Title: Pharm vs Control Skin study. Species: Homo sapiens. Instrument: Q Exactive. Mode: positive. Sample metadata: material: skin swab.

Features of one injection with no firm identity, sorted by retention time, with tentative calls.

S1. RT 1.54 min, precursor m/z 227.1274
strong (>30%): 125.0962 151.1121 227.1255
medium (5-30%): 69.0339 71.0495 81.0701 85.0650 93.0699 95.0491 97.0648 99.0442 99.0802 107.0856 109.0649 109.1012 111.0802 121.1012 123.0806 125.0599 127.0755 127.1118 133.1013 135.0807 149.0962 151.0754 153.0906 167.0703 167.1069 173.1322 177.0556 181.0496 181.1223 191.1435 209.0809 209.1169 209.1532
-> Mass differences fit C2H4O2 to 167.1069. Candidate ion formulas, none certain: C12H19O4+, score 0.85. If right, neutral C12H18O4, [M+H]+. If C12H19O4+: main product ions: 209.1169 C12H17O3+, 181.1223 C11H17O2+, 167.1069 C10H15O2+, 167.0703 C9H11O3+, 153.0906 C9H13O2+, 151.1121 C10H15O+, 151.0754 C9H11O2+, 149.0962 C10H13O+, 135.0807 C9H11O+, 133.1013 C10H13+, 127.1118 C8H15O+, 127.0755 C7H11O2+, 125.0962 C8H13O+, 125.0599 C7H9O2+, 121.1012 C9H13+, 111.0802 C7H11O+, 109.1012 C8H13+, 109.0649 C7H9O+, 107.0856 C8H11+, 99.0802 C6H11O+, 99.0442 C5H7O2+, 97.0648 C6H9O+, 95.0491 C6H7O+, 93.0699 C7H9+, 85.0650 C5H9O+, 81.0701 C6H9+, 71.0495 C4H7O+, 69.0339 C4H5O+.

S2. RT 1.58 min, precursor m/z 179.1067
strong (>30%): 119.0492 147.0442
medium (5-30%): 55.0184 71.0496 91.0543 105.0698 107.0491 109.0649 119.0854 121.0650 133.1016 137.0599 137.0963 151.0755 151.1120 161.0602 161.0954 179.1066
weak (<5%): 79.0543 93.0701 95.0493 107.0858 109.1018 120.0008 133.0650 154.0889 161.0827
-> Ion formula C11H15O2+; adduct and structure open.
Peak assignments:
179.1066 C11H15O2+ precursor
161.0954 C11H13O+
151.1120 C10H15O+
151.0755 C9H11O2+
137.0963 C9H13O+
137.0599 C8H9O2+
133.1016 C10H13+
121.0650 C8H9O+
119.0854 C9H11+
119.0492 C8H7O+
109.1018 C8H13+
109.0649 C7H9O+
107.0858 C8H11+
107.0491 C7H7O+
105.0698 C8H9+
93.0701 C7H9+
91.0543 C7H7+
79.0543 C6H7+
71.0496 C4H7O+
55.0184 C3H3O+

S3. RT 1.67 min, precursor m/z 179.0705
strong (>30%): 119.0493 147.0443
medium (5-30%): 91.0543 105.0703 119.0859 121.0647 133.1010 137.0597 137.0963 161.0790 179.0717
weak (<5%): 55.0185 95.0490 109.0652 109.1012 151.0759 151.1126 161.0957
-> [M+H]+ of C10H10O3; a weak lead is Methyl 4-hydroxycinnamate, COC(=O)C=Cc1ccc(O)cc1 or something close to it.
Ranked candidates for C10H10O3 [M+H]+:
Methyl 4-hydroxycinnamate, COC(=O)C=Cc1ccc(O)cc1, p=39%
Coniferyl aldehyde, COc1cc(C=CC=O)ccc1O, p=7%
other, p=54%
Peak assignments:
179.0717 C10H11O3+ precursor
151.0759 C9H11O2+
147.0443 C9H7O2+
137.0597 C8H9O2+
121.0647 C8H9O+
119.0493 C8H7O+
105.0703 C8H9+
91.0543 C7H7+

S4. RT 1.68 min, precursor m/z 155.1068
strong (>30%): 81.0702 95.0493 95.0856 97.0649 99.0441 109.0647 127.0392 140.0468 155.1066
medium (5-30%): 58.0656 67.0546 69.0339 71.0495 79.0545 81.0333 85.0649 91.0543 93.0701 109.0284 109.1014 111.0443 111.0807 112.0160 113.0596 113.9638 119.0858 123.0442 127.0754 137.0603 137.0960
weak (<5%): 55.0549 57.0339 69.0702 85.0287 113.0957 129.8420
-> C9H15O2+; most likely C9H14O2 as [M+H]+. No structure assigned.
Peak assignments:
155.1066 C9H15O2+ precursor
137.0960 C9H13O+
127.0754 C7H11O2+
119.0858 C9H11+
113.0957 C7H13O+
113.0596 C6H9O2+
111.0807 C7H11O+
111.0443 C6H7O2+
109.1014 C8H13+
109.0647 C7H9O+
99.0441 C5H7O2+
97.0649 C6H9O+
95.0856 C7H11+
95.0493 C6H7O+
93.0701 C7H9+
91.0543 C7H7+
85.0649 C5H9O+
85.0287 C4H5O2+
81.0702 C6H9+
81.0333 C5H5O+
79.0545 C6H7+
71.0495 C4H7O+
69.0702 C5H9+
69.0339 C4H5O+
67.0546 C5H7+
57.0339 C3H5O+
55.0549 C4H7+

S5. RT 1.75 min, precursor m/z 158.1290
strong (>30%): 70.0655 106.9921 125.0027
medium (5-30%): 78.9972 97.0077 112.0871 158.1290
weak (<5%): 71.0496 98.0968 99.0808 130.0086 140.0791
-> Best ion formula, uncertain: C7H16N3O+. Much of the strong signal is not assigned to this ion.

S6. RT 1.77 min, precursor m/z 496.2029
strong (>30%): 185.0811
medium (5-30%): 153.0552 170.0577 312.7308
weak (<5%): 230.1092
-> Likely Kelampayoside A, COc1cc(OC2OC(COC3OCC(O)(CO)C3O)C(O)C(O)C2O)cc(OC)c1OC or a close isomer (C20H30O13, [M+NH4]+).
Ranked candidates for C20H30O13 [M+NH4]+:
Kelampayoside A, COc1cc(OC2OC(COC3OCC(O)(CO)C3O)C(O)C(O)C2O)cc(OC)c1OC, p=8%
COc1cc(OC2OC(COC3OCC(O)C(O)C3O)C(O)C(O)C2O)cc(OC)c1OC, p=4%
COc1cc(OC2OC(CO)C(O)C(O)C2OC2OCC(O)C(O)C2O)cc(OC)c1OC, p=3%
other, p=85%
Peak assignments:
185.0811 C9H13O4+
153.0552 C8H9O3+

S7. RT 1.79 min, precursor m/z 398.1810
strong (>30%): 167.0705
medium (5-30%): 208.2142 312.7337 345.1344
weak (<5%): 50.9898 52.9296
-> Best ion formula, uncertain: C19H28NO8+.
Peak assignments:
345.1344 C19H21O6+
167.0705 C9H11O3+

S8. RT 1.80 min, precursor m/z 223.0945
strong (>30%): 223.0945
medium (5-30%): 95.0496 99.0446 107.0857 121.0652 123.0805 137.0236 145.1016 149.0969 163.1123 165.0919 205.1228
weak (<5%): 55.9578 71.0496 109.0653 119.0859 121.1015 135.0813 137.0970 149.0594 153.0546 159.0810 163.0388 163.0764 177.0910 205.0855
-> C10H16NaO4+; most likely C10H16O4 as [M+Na]+. No structure assigned. This scan alone may not settle the call.
Peak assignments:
223.0945 C10H16NaO4+ precursor
165.0919 C10H13O2+
163.0764 C10H11O2+
153.0546 C8H9O3+
149.0969 C10H13O+
149.0594 C9H9O2+
137.0970 C9H13O+
135.0813 C9H11O+
121.1015 C9H13+
121.0652 C8H9O+
119.0859 C9H11+
109.0653 C7H9O+
107.0857 C8H11+
99.0446 C5H7O2+
95.0496 C6H7O+
71.0496 C4H7O+

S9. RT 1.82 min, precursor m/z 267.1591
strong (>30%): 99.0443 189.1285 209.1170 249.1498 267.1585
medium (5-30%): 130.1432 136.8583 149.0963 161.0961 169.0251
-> [M+H]+ of C15H22O4; best candidate, uncertain: CC1=COC2OC3(C)CCC4C(C)CCC1C24OO3.
Ranked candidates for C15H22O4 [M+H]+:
CC1=COC2OC3(C)CCC4C(C)CCC1C24OO3, p=64%
other, p=36%
Peak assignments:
267.1585 C15H23O4+ precursor
249.1498 C15H21O3+
209.1170 C12H17O3+
189.1285 C13H17O+
161.0961 C11H13O+
149.0963 C10H13O+
99.0443 C5H7O2+

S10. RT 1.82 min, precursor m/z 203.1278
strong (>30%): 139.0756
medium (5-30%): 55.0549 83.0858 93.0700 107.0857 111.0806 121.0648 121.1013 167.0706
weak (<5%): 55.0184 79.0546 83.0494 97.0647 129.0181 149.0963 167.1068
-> [M+H]+ of C10H18O4; a weak lead is Sebacic acid, O=C(O)CCCCCCCCC(=O)O or something close to it.
Ranked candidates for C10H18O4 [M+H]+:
Sebacic acid, O=C(O)CCCCCCCCC(=O)O, p=44%
other, p=56%
Peak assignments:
167.1068 C10H15O2+
139.0756 C8H11O2+
121.1013 C9H13+
121.0648 C8H9O+
111.0806 C7H11O+
107.0857 C8H11+
93.0700 C7H9+
83.0858 C6H11+
55.0549 C4H7+

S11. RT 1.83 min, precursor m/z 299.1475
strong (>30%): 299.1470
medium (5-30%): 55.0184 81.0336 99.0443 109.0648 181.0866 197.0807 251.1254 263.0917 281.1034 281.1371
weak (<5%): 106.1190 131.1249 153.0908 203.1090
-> Best ion formula, uncertain: C13H24NaO6+.
Peak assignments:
299.1470 C13H24NaO6+ precursor
281.1371 C13H22NaO5+
251.1254 C12H20NaO4+
197.0807 C10H13O4+
181.0866 C10H13O3+
153.0908 C9H13O2+
109.0648 C7H9O+
99.0443 C5H7O2+
81.0336 C5H5O+
55.0184 C3H3O+

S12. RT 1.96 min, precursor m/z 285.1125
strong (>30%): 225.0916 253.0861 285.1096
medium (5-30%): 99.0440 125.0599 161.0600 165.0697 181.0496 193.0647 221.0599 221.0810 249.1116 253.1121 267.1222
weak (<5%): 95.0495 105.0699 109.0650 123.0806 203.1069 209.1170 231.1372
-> Mass differences fit CH4O to 253.0861, C2H4O2 to 225.0916. Candidate ion formulas, none certain: C17H17O4+, score 0.88. If right, neutral C17H16O4, [M+H]+. If C17H17O4+: fragments: 253.0861 C16H13O3+, 225.0916 C15H13O2+, 221.0810 C12H13O4+, 221.0599 C15H9O2+, 193.0647 C14H9O+, 181.0496 C9H9O4+, 165.0697 C13H9+, 161.0600 C10H9O2+, 125.0599 C7H9O2+, 99.0440 C5H7O2+, 95.0495 C6H7O+.

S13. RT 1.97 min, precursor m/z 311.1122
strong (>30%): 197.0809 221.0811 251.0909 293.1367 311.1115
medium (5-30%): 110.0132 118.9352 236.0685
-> Ion formula C15H19O7+; adduct and structure open. This scan alone may not settle the call.
Peak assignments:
311.1115 C15H19O7+ precursor
251.0909 C13H15O5+
236.0685 C12H12O5+•
221.0811 C12H13O4+
197.0809 C10H13O4+

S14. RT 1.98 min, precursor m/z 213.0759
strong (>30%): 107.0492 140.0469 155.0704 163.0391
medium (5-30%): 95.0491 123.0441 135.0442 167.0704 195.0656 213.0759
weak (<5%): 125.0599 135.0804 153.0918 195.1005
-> [M+H]+ of C10H12O5, probably Danielone, COc1cc(C(=O)CO)cc(OC)c1O. Class: Organooxygen compounds.
Ranked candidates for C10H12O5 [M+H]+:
Danielone, COc1cc(C(=O)CO)cc(OC)c1O, p=75%
other, p=25%
Peak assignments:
213.0759 C10H13O5+ precursor
195.0656 C10H11O4+
167.0704 C9H11O3+
163.0391 C9H7O3+
155.0704 C8H11O3+ (piece *c1cc(OC)c(O)c(OC)c1)
140.0469 C7H8O3+•
135.0442 C8H7O2+ methylenedioxybenzyl or methoxybenzoyl
125.0599 C7H9O2+
123.0441 C7H7O2+
107.0492 C7H7O+
95.0491 C6H7O+

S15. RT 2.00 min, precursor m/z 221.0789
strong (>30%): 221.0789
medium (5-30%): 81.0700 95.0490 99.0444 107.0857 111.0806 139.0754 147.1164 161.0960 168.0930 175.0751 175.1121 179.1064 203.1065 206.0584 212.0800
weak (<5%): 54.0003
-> Best ion formula, uncertain: C10H14NaO4+. Another ion of the same compound would help confirm this.

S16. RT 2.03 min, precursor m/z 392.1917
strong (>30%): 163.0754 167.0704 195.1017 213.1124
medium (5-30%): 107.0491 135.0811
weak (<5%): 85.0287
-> [M+NH4]+ of C17H26O9; a weak lead is Dihydrosyringin, COc1cc(CCCO)cc(OC)c1OC1OC(CO)C(O)C(O)C1O or something close to it. Class: Organooxygen compounds.
Ranked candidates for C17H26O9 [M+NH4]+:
Dihydrosyringin, COc1cc(CCCO)cc(OC)c1OC1OC(CO)C(O)C(O)C1O, p=61%
other, p=39%
Peak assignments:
213.1124 C11H17O4+
195.1017 C11H15O3+
167.0704 C9H11O3+
163.0754 C10H11O2+
135.0811 C9H11O+
107.0491 C7H7O+
85.0287 C4H5O2+
